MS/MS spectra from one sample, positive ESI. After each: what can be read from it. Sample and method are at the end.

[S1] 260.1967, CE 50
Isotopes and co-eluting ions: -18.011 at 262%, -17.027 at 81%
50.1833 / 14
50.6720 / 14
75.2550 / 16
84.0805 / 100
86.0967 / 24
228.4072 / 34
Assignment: Likely formula C12H25N3O3 ([M+H]+, ion C12H26N3O3+). Likely class: Carboxylic acids and derivatives. tR 19.0 min.
Fragment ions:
  84.0805 C5H10N+
  86.0967 C5H12N+

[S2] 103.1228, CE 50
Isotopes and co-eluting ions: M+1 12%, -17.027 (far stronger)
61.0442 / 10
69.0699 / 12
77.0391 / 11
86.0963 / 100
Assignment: Likely Cadaverine, NCCCCCN (C5H14N2, [M+H]+). tR 19.0 min.
Candidates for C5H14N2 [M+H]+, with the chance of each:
  Cadaverine, NCCCCCN, p=86%
  other, p=14%
Fragment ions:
  86.0963 C5H12N+ (NH3 lost)

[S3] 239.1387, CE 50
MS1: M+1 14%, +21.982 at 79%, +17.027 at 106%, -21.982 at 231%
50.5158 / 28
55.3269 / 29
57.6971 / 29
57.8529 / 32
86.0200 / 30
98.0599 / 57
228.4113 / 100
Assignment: Ion formula C12H19N2O3+; adduct and structure open. This scan alone may not settle the call. Some main peaks are unassigned, so the spectrum may be mixed. tR 18.9 min.

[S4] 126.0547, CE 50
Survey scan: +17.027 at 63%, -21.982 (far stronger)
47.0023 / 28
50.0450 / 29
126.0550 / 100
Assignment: Ion formula C6H8NO2+; adduct and structure open. This scan alone may not settle the call. tR 18.9 min.

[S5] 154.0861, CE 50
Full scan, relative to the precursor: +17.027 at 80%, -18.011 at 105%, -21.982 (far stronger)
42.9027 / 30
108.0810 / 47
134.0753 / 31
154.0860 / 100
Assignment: Likely formula C8H11NO2 ([M+H]+, ion C8H12NO2+). tR 18.9 min.

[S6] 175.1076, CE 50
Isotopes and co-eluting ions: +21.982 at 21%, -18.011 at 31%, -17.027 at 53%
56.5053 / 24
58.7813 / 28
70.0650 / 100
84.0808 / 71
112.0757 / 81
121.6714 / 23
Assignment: Ion formula C7H15N2O3+; adduct and structure open. tR 18.9 min.
Candidates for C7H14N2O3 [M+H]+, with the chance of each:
  N-epsilon-Formyl-L-lysine, NC(CCCCNC=O)C(=O)O, p=20%
  other, p=80%
Fragment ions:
  70.0650 C4H8N+
  84.0808 C5H10N+ (C2H5NO3 lost)
  112.0757 C6H10NO+ (CH5NO2 lost)

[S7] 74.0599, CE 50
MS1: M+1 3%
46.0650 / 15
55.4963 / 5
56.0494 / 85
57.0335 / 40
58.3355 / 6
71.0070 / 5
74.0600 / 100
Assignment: Likely formula C3H7NO ([M+H]+, ion C3H8NO+). tR 18.9 min.
Candidates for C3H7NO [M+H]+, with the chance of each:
  Aminoacetone, CC(=O)CN, p=39%
  Propanamide, CCC(N)=O, p=9%
  2-aminoprop-2-en-1-ol, C=C(N)CO, p=3%
  other, p=49%
Fragment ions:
  46.0650 C2H8N+ (CO lost)
  56.0494 C3H6N+ (H2O lost)
  57.0335 C3H5O+ (NH3 lost)
  74.0600 C3H8NO+ (precursor)

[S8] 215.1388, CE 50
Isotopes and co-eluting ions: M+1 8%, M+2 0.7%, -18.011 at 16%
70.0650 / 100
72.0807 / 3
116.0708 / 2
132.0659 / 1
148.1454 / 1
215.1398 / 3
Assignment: [M+H]+ of C10H18N2O3; probably H-Pro-Val-OH, CC(C)C(NC(=O)C1CCCN1)C(=O)O or a near isomer. tR 19.0 min.
Candidates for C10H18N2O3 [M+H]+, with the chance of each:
  H-Pro-Val-OH, CC(C)C(NC(=O)C1CCCN1)C(=O)O, p=78%
  other, p=22%
Fragment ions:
  70.0650 C4H8N+
  215.1398 C10H19N2O3+ (precursor)

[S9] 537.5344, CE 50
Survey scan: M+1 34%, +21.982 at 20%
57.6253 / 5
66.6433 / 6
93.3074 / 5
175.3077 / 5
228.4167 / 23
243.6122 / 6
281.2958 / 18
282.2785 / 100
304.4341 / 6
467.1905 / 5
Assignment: Likely formula C34H68N2O2 ([M+H]+, ion C34H69N2O2+). tR 19.0 min.
Candidates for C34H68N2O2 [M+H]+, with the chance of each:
  N-[2-(hexadecanoylamino)ethyl]hexadecanamide, CCCCCCCCCCCCCCCC(=O)NCCNC(=O)CCCCCCCCCCCCCCC, p=47%
  2-hexyl-N-[2-(2-hexyldecanoylamino)ethyl]decanamide, CCCCCCCCC(CCCCCC)C(=O)NCCNC(=O)C(CCCCCC)CCCCCCCC, p=8%
  other, p=45%
Fragment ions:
  281.2958 C18H37N2+
  282.2785 C18H36NO+

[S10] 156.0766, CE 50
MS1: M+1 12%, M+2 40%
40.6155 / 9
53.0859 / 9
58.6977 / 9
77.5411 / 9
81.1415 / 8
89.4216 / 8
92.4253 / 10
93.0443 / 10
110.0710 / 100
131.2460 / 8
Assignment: [M+H]+ of C6H9N3O2; a weak lead is histidine, NC(Cc1c[nH]cn1)C(=O)O or something close to it. Likely class: Carboxylic acids and derivatives. tR 18.9 min.
Candidates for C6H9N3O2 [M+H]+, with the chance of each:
  histidine, NC(Cc1c[nH]cn1)C(=O)O, p=40%
  other, p=60%
Fragment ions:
  93.0443 C5H5N2+ (CH5NO2 lost)
  110.0710 C5H8N3+ (CH2O2 lost)

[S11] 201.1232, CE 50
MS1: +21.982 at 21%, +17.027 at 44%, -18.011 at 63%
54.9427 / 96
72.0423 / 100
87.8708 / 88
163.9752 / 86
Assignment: Tentative composition C9H17N2O3+. This scan alone may not settle the call. Some main peaks are unassigned, so the spectrum may be mixed. tR 19.0 min.

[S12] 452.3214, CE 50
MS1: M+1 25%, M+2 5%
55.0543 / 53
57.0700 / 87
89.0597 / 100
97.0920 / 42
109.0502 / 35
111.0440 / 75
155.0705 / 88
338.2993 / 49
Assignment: [M+NH4]+ of C22H42O8; probably Bis[2-(2-butoxyethoxy)ethyl] hexandioate, CCCCOCCOCCOC(=O)CCCCC(=O)OCCOCCOCCCC or a near isomer. tR 19.0 min.
Candidates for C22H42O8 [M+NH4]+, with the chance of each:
  Bis[2-(2-butoxyethoxy)ethyl] hexandioate, CCCCOCCOCCOC(=O)CCCCC(=O)OCCOCCOCCCC, p=44%
  other, p=56%
Fragment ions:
  55.0543 C4H7+
  57.0700 C4H9+
  89.0597 C4H9O2+
  109.0502 C3H9O4+
  111.0440 C6H7O2+
  155.0705 C8H11O3+

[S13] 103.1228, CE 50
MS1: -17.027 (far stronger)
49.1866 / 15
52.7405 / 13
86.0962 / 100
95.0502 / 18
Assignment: Likely formula C5H14N2 ([M+H]+, ion C5H15N2+). tR 18.9 min.
Candidates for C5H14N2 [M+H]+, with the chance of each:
  Cadaverine, NCCCCCN, p=12%
  other, p=88%
Fragment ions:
  86.0962 C5H12N+ (NH3 lost)

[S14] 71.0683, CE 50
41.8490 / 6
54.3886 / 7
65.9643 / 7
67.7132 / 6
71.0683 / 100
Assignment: Ion formula C4H8N+; adduct and structure open. What was isolated is the M+1 isotope of that ion. tR 18.9 min.

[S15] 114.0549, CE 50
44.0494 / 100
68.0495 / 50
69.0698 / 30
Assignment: Likely formula C5H7NO2 ([M+H]+, ion C5H8NO2+). The spectrum may be mixed. tR 19.0 min.
Candidates, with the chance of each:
  1-Pyrroline-5-carboxylic acid, O=C(O)C1CCC=N1 as [M+H]+, p=11%
  Acetic acid, 2-(prop-2-ynylamino)-, C#CCNCC(=O)O as [M+H]+, p=6%
  Propargylglycine, C#CCC(N)C(=O)O as [M+H]+, p=6%
  4-hydroxyproline, O=C(O)C1CC(O)CN1 as [M+H-H2O]+, p=3%
  other, p=74%
Fragment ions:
  44.0494 C2H6N+ (C3H2O2 lost)
  68.0495 C4H6N+ (CH2O2 lost)

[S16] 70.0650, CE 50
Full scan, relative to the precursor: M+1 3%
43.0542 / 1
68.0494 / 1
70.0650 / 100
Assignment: Ion formula C4H8N+; adduct and structure open. tR 19.0 min.
Fragment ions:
  43.0542 C3H7+ (HCN lost)
  70.0650 C4H8N+ (precursor)

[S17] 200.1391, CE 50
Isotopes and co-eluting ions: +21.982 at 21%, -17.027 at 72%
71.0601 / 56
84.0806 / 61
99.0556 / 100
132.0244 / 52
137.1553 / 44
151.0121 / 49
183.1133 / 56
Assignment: Tentative composition C9H18N3O2+. tR 19.0 min.
Fragment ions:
  71.0601 C3H7N2+
  84.0806 C5H10N+
  99.0556 C4H7N2O+
  183.1133 C9H15N2O2+ (NH3 lost)

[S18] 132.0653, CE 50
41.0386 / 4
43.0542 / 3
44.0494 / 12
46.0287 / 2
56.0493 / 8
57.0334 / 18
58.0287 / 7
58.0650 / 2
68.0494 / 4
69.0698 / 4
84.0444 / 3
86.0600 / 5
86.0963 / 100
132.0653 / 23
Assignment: Ion formula C5H10NO3+; adduct and structure open. Some main peaks are unassigned, so the spectrum may be mixed. The spectrum may be mixed. tR 18.9 min.

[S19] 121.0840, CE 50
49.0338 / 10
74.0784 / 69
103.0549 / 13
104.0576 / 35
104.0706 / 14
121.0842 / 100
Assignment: Ion formula C8H10N+; adduct and structure open. What was isolated is the M+1 isotope of that ion. The spectrum may be mixed. tR 19.0 min.

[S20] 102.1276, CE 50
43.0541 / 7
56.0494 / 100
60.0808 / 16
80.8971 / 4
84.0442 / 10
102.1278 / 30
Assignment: Likely formula C6H15N ([M+H]+, ion C6H16N+). The spectrum may be mixed. tR 18.9 min.

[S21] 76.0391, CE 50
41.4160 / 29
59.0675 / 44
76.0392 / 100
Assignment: Tentative composition C2H6NO2+. This scan alone may not settle the call. tR 18.9 min.

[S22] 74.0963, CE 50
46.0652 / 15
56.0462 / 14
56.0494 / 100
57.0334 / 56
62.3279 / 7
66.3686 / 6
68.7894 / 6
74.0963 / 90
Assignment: Ion formula C4H12N+; adduct and structure open. This scan alone may not settle the call. The spectrum may be mixed. tR 18.9 min.

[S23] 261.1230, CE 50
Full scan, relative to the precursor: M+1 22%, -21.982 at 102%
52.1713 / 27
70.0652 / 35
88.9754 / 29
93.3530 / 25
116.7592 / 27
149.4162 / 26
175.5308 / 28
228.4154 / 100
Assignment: Ion formula C14H17N2O3+; adduct and structure open. This scan alone may not settle the call. Some main peaks are unassigned, so the spectrum may be mixed. tR 19.0 min.

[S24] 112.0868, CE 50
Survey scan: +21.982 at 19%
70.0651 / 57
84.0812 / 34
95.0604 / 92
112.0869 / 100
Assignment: Likely formula C5H9N3 ([M+H]+, ion C5H10N3+). tR 18.9 min.
Candidates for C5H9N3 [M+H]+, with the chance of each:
  Betazole, NCCc1ccn[nH]1, p=14%
  other, p=86%
Fragment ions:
  70.0651 C4H8N+ (CH2N2 lost)
  95.0604 C5H7N2+ (NH3 lost)
  112.0869 C5H10N3+ (precursor)

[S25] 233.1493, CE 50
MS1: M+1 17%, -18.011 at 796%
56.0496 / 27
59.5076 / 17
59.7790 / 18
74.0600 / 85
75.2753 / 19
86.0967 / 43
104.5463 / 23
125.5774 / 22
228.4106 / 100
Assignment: Likely formula C10H20N2O4 ([M+H]+, ion C10H21N2O4+). Some main peaks are unassigned, so the spectrum may be mixed. tR 19.0 min.

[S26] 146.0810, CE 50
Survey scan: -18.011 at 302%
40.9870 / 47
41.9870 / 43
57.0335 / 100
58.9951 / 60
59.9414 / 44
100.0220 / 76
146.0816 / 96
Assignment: Tentative composition C6H12NO3+. tR 19.0 min.

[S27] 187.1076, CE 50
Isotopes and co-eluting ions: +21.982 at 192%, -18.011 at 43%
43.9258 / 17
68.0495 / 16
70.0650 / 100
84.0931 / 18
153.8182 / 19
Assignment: Likely formula C8H14N2O3 ([M+H]+, ion C8H15N2O3+). tR 18.9 min.
Candidates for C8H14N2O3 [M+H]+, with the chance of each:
  Methyl prolylglycinate, COC(=O)CNC(=O)C1CCCN1, p=28%
  Alanyl-proline, CC(N)C(=O)N1CCCC1C(=O)O, p=11%
  H-pro-ala-oh, CC(NC(=O)C1CCCN1)C(=O)O, p=4%
  other, p=57%
Fragment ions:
  68.0495 C4H6N+
  70.0650 C4H8N+

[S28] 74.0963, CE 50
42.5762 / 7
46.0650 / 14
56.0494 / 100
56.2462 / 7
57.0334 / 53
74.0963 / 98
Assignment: Likely formula C4H11N ([M+H]+, ion C4H12N+). The spectrum may be mixed. tR 19.0 min.

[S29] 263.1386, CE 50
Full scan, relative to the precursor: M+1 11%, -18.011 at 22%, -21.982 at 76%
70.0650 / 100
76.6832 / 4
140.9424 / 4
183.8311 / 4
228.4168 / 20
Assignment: Tentative composition C14H19N2O3+. tR 19.0 min.
Candidates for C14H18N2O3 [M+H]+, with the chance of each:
  Prolylyphenylalanine, O=C(O)C(Cc1ccccc1)NC(=O)C1CCCN1, p=29%
  other, p=71%
Fragment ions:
  70.0650 C4H8N+

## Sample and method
Organism or sample type: Escherichia coli
Acquired on: Thermo Orbitrap Exploris 240
Sample: dose: 4x MIC; strain: clinical isolate; material: culture supernatant; time: 2 h
Project: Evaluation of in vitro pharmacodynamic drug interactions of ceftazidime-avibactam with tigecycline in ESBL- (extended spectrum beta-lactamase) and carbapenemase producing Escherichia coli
